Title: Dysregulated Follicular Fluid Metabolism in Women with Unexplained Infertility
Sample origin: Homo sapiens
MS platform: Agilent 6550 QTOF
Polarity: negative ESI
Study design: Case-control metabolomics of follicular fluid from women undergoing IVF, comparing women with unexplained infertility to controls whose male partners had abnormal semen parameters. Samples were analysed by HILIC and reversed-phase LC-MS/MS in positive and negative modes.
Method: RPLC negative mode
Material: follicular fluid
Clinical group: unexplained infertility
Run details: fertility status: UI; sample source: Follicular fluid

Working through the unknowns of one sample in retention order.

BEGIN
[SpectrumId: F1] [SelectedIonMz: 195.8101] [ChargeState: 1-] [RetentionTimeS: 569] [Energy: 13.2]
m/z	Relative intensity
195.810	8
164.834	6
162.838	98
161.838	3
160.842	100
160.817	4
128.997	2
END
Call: Likely inorganic or metal-containing ion.

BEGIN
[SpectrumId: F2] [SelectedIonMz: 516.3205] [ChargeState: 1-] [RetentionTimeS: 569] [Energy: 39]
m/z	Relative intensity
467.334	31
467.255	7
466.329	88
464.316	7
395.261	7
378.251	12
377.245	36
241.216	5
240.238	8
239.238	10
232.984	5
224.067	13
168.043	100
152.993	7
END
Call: Tentatively the lipid LPC O-16:0 (C24H52NO6P, [M+Cl]-).
Peak formulas, by exact mass: 241.216: C15H29O2-

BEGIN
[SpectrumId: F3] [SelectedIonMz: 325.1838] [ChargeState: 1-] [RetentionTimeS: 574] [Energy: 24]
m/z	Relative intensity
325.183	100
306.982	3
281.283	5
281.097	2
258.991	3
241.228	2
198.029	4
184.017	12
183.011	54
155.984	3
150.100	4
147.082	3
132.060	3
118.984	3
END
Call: Likely formula C18H30O3S ([M-H]-, ion C18H29O3S-). This scan alone may not settle the call.
Peak formulas, by exact mass: 325.183: precursor; 183.011: C8H7O3S-
Ranked candidates for C18H30O3S [M-H]-: 4-dodecan-6-ylbenzenesulfonic acid, CCCCCCC(CCCCC)c1ccc(S(=O)(=O)O)cc1, p=0.21; 4-dodecan-3-ylbenzenesulfonic acid, CCCCCCCCCC(CC)c1ccc(S(=O)(=O)O)cc1, p=0.12; 4-dodecan-5-ylbenzenesulfonic acid, CCCCCCCC(CCCC)c1ccc(S(=O)(=O)O)cc1, p=0.10; Dodecylbenzenesulfonic acid, CCCCCCCCCCCCc1ccc(S(=O)(=O)O)cc1, p=0.04; 4-dodecan-4-ylbenzenesulfonic acid, CCCCCCCCC(CCC)c1ccc(S(=O)(=O)O)cc1, p=0.03; not listed, p=0.50

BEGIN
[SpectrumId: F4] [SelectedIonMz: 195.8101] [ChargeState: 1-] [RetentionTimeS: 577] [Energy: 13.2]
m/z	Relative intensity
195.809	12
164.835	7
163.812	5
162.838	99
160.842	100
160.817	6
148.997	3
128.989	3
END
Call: Likely inorganic or metal-containing ion.

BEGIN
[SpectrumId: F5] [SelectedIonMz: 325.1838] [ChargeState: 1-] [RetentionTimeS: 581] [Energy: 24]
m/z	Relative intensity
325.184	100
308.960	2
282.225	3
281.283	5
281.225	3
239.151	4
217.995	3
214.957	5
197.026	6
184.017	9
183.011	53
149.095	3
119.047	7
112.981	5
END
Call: Likely formula C18H30O3S ([M-H]-, ion C18H29O3S-). Likely class: Benzene and substituted derivatives.
Peak formulas, by exact mass: 325.184: precursor; 197.026: C9H9O3S-; 183.011: C8H7O3S-; 149.095: C10H13O-
Ranked candidates for C18H30O3S [M-H]-: Dodecylbenzenesulfonic acid, CCCCCCCCCCCCc1ccc(S(=O)(=O)O)cc1, p=0.10; 4-dodecan-3-ylbenzenesulfonic acid, CCCCCCCCCC(CC)c1ccc(S(=O)(=O)O)cc1, p=0.03; not listed, p=0.87

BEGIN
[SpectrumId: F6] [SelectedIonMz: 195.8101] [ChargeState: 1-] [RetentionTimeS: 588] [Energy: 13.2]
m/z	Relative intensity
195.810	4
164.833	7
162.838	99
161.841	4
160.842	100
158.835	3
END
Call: Likely inorganic or metal-containing ion.

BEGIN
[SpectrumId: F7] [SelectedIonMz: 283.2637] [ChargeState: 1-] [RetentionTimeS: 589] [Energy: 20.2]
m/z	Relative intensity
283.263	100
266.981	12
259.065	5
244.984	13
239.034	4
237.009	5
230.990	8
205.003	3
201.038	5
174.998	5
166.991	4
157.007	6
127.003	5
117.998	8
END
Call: Tentative composition C18H35O2-. May be an in-source fragment.

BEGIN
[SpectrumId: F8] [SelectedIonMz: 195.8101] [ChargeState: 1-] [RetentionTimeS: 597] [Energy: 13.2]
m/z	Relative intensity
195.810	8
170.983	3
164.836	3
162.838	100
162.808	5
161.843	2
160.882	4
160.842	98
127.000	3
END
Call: Likely inorganic or metal-containing ion.

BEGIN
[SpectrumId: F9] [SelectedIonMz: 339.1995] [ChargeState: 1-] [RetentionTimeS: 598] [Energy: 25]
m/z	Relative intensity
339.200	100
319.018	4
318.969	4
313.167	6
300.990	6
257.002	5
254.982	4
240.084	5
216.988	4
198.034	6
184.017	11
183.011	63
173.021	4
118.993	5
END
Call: Tentative formulas, best first: C19H31O3S-, score 0.08.

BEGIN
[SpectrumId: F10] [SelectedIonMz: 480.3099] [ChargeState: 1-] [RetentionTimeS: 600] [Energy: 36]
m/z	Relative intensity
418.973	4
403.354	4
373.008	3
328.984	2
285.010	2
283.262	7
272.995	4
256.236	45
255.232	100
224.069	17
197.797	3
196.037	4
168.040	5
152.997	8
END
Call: Likely formula C23H48NO7P ([M-H]-, ion C23H47NO7P-).
Peak formulas, by exact mass: 283.262: C18H35O2-; 255.232: C16H31O2-; 196.037: C5H11NO5P-
Ranked candidates for C23H48NO7P [M-H]-: CCCCCCCCCCCCCCCC(=O)OCC(O)COP(=O)(O)OCCN(C)C, p=0.30; not listed, p=0.70

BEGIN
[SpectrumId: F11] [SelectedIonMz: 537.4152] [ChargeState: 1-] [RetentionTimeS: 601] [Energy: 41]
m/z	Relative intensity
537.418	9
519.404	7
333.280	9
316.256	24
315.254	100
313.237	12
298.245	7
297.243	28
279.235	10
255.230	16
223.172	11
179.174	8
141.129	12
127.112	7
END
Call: Tentative composition C32H57O6-. This scan alone may not settle the call.

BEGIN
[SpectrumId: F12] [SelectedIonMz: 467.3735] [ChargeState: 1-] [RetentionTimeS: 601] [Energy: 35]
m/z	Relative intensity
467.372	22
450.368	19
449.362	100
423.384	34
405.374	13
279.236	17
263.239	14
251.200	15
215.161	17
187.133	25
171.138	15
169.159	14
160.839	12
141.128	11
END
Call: Tentative composition C28H51O5-. This scan alone may not settle the call.
Peak formulas, by exact mass: 467.372: precursor; 450.368: C28H50O4-•; 449.362: C28H49O4- (loss of H2O); 251.200: C16H27O2-; 187.133: C10H19O3-; 171.138: C10H19O2-; 169.159: C11H21O-; 141.128: C9H17O-

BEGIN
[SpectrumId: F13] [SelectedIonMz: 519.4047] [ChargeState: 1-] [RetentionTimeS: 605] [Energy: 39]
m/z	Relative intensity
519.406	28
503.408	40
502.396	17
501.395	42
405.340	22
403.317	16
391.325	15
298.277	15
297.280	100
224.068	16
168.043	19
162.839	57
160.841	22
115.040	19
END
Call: Mass differences fit H2O to 501.395.

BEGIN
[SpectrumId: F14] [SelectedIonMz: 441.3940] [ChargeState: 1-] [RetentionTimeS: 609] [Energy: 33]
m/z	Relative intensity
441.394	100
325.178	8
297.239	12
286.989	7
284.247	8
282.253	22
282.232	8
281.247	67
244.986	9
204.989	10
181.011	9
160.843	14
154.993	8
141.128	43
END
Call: Tentative composition C27H53O4-. This scan alone may not settle the call.
Peak formulas, by exact mass: 441.394: precursor; 281.247: C18H33O2-; 141.128: C9H17O-
Ranked candidates for C26H52O2 [M+HCOO]-: hexacosanoate, CCCCCCCCCCCCCCCCCCCCCCCCCC(=O)O, p=0.17; not listed, p=0.83

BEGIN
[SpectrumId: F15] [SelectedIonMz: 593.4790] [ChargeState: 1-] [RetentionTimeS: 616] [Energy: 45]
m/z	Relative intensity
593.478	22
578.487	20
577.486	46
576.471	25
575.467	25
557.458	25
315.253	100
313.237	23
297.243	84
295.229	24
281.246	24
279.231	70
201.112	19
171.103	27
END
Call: Mass differences fit H2O to 575.467, 2 H2O to 557.458.

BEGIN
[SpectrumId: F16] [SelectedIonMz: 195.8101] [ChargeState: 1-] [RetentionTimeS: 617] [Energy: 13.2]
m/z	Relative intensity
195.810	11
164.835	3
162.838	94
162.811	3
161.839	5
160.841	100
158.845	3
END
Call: Likely inorganic or metal-containing ion.

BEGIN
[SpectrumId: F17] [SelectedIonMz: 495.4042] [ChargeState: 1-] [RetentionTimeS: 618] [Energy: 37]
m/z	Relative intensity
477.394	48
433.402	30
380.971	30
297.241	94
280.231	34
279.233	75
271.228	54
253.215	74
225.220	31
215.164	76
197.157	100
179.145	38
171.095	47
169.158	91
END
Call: Ion formula C30H55O5-; adduct and structure open. This scan alone may not settle the call.

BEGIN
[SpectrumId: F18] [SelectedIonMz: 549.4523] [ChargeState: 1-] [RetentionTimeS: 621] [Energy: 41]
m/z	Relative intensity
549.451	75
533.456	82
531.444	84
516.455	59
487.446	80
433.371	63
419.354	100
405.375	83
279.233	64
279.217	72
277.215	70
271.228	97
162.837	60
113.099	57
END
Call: Tentative composition C33H62N2O2P-. This scan alone may not settle the call.

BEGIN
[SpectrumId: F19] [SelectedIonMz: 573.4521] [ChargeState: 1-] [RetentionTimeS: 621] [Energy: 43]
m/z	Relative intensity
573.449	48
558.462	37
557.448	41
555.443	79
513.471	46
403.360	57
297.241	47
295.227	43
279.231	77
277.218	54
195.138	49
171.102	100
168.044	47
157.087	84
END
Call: Tentative composition C36H61O5-. This scan alone may not settle the call.

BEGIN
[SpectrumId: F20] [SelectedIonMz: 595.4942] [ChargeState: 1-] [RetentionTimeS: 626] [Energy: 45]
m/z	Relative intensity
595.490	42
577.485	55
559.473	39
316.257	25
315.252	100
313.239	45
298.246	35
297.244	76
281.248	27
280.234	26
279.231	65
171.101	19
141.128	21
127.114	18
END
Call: The ion at 297.244 would be the monomer if this is a proton-bound dimer. Mass differences fit H2O to 577.485, 2 H2O to 559.473.

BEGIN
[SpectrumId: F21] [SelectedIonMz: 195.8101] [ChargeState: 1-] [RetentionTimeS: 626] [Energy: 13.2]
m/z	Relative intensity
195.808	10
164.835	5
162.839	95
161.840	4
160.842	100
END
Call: Likely inorganic or metal-containing ion.

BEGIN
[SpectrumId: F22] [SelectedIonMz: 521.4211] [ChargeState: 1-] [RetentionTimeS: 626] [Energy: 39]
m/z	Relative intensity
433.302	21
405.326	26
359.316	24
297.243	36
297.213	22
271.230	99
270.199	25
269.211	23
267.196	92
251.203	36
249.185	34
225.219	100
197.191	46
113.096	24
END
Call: Not annotated.

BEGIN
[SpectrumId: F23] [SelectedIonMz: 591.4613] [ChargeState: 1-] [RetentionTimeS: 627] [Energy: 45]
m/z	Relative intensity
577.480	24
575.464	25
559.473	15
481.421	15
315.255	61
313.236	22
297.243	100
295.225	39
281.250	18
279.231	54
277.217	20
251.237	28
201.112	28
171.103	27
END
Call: Tentative composition C36H63O6-. The call may need more than this one scan.
Peak formulas, by exact mass: 481.421: C30H57O4-; 313.236: C18H33O4-; 297.243: C18H33O3-; 295.225: C18H31O3-; 279.231: C18H31O2-; 251.237: C17H31O-; 201.112: C10H17O4-

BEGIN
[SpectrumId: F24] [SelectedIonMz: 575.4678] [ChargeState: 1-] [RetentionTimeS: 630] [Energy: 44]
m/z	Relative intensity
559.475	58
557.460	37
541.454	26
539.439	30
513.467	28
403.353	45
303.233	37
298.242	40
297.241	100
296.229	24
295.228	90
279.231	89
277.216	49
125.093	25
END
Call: Tentative composition C36H63O5-. This scan alone may not settle the call.

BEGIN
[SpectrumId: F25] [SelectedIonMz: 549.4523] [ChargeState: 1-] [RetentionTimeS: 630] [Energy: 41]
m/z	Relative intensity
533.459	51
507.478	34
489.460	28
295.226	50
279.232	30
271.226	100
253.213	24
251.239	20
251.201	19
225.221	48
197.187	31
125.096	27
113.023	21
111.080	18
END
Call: Tentative composition C33H62N2O2P-. This scan alone may not settle the call.

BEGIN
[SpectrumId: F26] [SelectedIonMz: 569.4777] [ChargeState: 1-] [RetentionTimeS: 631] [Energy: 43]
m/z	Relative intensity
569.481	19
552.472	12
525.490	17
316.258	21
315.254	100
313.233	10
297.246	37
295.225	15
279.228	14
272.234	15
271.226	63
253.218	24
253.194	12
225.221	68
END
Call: Tentative composition C34H65O6-. This scan alone may not settle the call.

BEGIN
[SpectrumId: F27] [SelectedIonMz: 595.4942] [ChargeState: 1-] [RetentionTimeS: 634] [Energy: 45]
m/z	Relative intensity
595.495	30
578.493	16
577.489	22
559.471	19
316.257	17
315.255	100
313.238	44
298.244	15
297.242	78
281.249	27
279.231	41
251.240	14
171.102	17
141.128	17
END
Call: Ion formula C36H67O6-; adduct and structure open. This scan alone may not settle the call.

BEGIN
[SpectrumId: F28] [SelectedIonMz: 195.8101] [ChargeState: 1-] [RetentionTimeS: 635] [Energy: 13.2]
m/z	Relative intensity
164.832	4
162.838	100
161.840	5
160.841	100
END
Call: Likely inorganic or metal-containing ion.

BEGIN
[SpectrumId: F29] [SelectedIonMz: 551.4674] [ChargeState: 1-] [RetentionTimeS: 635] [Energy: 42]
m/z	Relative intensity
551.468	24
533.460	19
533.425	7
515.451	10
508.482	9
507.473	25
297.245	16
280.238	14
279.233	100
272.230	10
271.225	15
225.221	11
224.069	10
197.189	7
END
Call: Tentative composition C34H63O5-. This scan alone may not settle the call.
